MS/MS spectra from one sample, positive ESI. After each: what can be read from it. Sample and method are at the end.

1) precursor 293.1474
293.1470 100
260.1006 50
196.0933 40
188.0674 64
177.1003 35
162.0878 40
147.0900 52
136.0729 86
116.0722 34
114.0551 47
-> Best ion formula, uncertain: C15H21N2O4+. This scan alone may not settle the call. Eluted at 1.5 min.

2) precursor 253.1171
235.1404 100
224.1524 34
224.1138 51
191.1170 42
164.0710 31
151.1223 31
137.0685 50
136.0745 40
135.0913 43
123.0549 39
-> Low-mass fragments fit 151.1223 C9H15N2+, 135.0913 C8H11N2+. Eluted at 1.6 min.

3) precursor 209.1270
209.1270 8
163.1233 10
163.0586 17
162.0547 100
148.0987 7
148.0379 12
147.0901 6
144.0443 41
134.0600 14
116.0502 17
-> The ion is C11H17N2O2+. This scan alone may not settle the call. Some main peaks are unassigned, so the spectrum may be mixed. Eluted at 1.6 min.

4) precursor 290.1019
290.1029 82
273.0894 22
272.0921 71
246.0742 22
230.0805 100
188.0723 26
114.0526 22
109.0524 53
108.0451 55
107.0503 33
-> Best ion formula, uncertain: C15H16NO5+. This scan alone may not settle the call. Eluted at 1.6 min.

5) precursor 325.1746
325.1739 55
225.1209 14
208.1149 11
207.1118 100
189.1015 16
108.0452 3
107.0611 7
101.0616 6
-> Best ion formula, uncertain: C16H25N2O5+. This scan alone may not settle the call. Eluted at 1.7 min.
Annotated peaks: 107.0611 C6H7N2+; 189.1015 C11H13N2O+; 207.1118 C11H15N2O2+; 325.1739 C16H25N2O5+ (precursor)

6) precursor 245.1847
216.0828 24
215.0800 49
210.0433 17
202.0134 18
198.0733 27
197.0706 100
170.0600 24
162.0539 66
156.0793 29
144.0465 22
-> Not annotated. Eluted at 1.7 min.

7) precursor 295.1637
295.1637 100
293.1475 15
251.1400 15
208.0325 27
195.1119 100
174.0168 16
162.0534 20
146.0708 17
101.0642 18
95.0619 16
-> Best ion formula, uncertain: C15H23N2O4+. This scan alone may not settle the call. Eluted at 1.7 min.

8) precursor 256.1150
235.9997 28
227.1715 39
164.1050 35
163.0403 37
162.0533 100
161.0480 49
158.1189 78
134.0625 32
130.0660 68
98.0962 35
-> Low-mass fragments fit 130.0660 C9H8N+, 98.0962 C6H12N+. Eluted at 1.8 min.

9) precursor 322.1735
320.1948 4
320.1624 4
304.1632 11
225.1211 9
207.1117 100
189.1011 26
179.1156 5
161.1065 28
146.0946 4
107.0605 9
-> Neutral losses: H2O to 304.1632. Low-mass fragments fit 161.1065 C10H13N2+. Candidate ion formulas, none certain: C16H24N3O4+ (score 0.18, explains 72%). Eluted at 1.8 min.

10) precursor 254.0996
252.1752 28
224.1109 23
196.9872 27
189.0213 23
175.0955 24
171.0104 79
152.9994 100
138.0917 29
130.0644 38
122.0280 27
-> Low-mass fragments fit 138.0917 C8H12NO+, 130.0644 C9H8N+. Eluted at 1.9 min.

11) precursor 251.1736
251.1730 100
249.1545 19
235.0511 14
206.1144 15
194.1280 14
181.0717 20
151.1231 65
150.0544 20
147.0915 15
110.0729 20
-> Low-mass fragments fit 151.1231 C9H15N2+, 147.0915 C9H11N2+. Eluted at 1.9 min.

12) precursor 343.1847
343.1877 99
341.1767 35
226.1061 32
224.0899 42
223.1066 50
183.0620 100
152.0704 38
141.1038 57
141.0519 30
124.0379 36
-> Unknown. Eluted at 2.0 min.

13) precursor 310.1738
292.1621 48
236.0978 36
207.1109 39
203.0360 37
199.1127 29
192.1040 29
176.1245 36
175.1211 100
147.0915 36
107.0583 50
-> Best ion formula, uncertain: C15H24N3O4+. This spectrum alone may not be enough to confirm it. Some main peaks are unassigned, so the spectrum may be mixed. Eluted at 2.1 min.

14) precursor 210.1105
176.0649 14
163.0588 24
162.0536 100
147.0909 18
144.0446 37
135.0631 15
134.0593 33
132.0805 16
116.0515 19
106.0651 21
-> Best ion formula, uncertain: C11H16NO3+. This scan alone may not settle the call. Eluted at 2.1 min.

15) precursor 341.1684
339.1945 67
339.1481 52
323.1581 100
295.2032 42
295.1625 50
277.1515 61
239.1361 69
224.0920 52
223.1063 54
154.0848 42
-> Neutral losses: H2O to 323.1581, CH2O2 to 295.1625, CH2O2 + H2O to 277.1515. Eluted at 2.2 min.

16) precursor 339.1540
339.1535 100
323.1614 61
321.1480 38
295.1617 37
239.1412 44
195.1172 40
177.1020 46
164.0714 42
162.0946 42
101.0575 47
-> Best ion formula, uncertain: C16H23N2O6+. Eluted at 2.3 min.

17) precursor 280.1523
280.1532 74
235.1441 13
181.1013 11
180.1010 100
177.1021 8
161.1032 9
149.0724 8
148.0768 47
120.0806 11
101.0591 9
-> The ion is C15H22NO4+. This scan alone may not settle the call. Eluted at 2.4 min.
Annotated peaks: 101.0591 C5H9O2+; 120.0806 C8H10N+; 180.1010 C10H14NO2+; 181.1013 C14H13+; 280.1532 C15H22NO4+ (precursor)

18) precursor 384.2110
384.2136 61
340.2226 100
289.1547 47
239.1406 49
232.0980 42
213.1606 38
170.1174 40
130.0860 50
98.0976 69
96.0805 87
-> Neutral losses: CO2 to 340.2226. Low-mass fragments fit 96.0805 C6H10N+. Eluted at 2.5 min.

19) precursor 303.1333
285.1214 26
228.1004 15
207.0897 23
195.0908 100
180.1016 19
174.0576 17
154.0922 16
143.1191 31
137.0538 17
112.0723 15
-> Best ion formula, uncertain: C16H19N2O4+. Eluted at 2.5 min.
Annotated peaks: 180.1016 C10H14NO2+; 195.0908 C13H11N2+; 207.0897 C11H13NO3+•; 228.1004 C14H14NO2+; 285.1214 C16H17N2O3+

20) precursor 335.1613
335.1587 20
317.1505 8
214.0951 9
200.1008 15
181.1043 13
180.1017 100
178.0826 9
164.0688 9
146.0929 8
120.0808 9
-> Low-mass fragments fit 120.0808 C8H10N+. Eluted at 2.5 min.

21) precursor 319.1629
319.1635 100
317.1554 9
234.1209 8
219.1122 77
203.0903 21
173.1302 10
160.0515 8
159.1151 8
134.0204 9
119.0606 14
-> Best ion formula, uncertain: C17H23N2O4+. This scan alone may not settle the call. Eluted at 2.5 min.
Annotated peaks: 119.0606 C7H7N2+; 160.0515 C10H8O2+•; 219.1122 C12H15N2O2+; 319.1635 C17H23N2O4+ (precursor)

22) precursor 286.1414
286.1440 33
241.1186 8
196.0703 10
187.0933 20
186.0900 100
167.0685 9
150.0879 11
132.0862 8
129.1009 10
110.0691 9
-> Best ion formula, uncertain: C17H20NO3+. This scan alone may not settle the call. Eluted at 2.5 min.
Annotated peaks: 186.0900 C12H12NO+; 286.1440 C17H20NO3+ (precursor)

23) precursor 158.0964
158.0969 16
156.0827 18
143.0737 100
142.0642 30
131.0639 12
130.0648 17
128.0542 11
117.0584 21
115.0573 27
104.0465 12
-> C11H12N+; most likely C11H11N as [M+H]+. No structure assigned. This scan alone may not settle the call. Eluted at 2.5 min.
Structure candidates for C11H11N [M+H]+, most likely first: 2,6-Dimethylquinoline, Cc1ccc2nc(C)ccc2c1: 21%; other: 79%
Annotated peaks: 130.0648 C9H8N+; 142.0642 C10H8N+; 143.0737 C10H9N+•; 158.0969 C11H12N+ (precursor)

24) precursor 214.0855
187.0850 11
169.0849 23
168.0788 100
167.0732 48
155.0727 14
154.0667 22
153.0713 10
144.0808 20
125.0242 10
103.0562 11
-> The ion is C13H12NO2+. This scan alone may not settle the call. Eluted at 2.5 min.

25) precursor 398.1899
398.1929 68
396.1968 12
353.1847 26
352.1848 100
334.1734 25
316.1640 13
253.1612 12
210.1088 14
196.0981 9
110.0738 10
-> Neutral losses: CH2O2 to 352.1848, CH2O2 + H2O to 334.1734. Eluted at 2.6 min.

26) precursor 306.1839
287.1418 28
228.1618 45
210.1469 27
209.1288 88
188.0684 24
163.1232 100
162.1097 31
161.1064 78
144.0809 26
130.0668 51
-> Low-mass fragments fit 144.0809 C10H10N+. Eluted at 2.6 min.

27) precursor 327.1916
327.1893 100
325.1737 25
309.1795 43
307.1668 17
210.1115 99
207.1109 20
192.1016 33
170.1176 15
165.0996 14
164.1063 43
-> Best ion formula, uncertain: C16H27N2O5+. This scan alone may not settle the call. Eluted at 2.7 min.
Annotated peaks: 164.1063 C10H14NO+; 170.1176 C9H16NO2+; 192.1016 C11H14NO2+; 210.1115 C11H16NO3+; 309.1795 C16H25N2O4+; 327.1893 C16H27N2O5+ (precursor)

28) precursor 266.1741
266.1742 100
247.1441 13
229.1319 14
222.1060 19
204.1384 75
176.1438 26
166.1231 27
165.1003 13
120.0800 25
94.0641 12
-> C15H24NO3+; most likely C15H23NO3 as [M+H]+. No structure assigned. Eluted at 2.7 min.

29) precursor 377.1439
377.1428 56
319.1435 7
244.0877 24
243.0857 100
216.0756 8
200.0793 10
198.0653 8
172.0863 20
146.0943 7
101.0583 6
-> [M+H]+ of C17H20N4O6; best candidate, uncertain: Riboflavin, Cc1cc2nc3c(=O)[nH]c(=O)nc-3n(CC(O)C(O)C(O)CO)c2cc1C. Likely class: Pteridines and derivatives. Eluted at 2.7 min.
Structure candidates for C17H20N4O6 [M+H]+, most likely first: Riboflavin, Cc1cc2nc3c(=O)[nH]c(=O)nc-3n(CC(O)C(O)C(O)CO)c2cc1C: 61%; Cc1cc2nc(-c3nnco3)c(=O)n(CC(O)C(O)C(O)CO)c2cc1C: 10%; Cc1cccc2c1nc1c(=O)n(C)c(=O)nc-1n2CC(O)C(O)C(O)CO: 6%; Cc1cc2nc3[nH]c(=O)n(CC(O)C(O)C(O)CO)c(=O)c3nc2cc1C: 6%; other: 17%
Annotated peaks: 172.0863 C10H10N3+; 198.0653 C11H8N3O+; 216.0756 C11H10N3O2+; 243.0857 C11H15O6+; 377.1428 C17H21N4O6+ (precursor)

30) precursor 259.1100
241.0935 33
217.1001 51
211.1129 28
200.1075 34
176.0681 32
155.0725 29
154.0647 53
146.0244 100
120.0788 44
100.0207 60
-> Best ion formula, uncertain: C11H19N2O3S+. This scan alone may not settle the call. Eluted at 2.7 min.

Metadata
Species: Homo sapiens
Instrument: maXis
Method: aqueous extract, maXis
Material: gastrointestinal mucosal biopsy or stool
Data set: Human dataset
Repository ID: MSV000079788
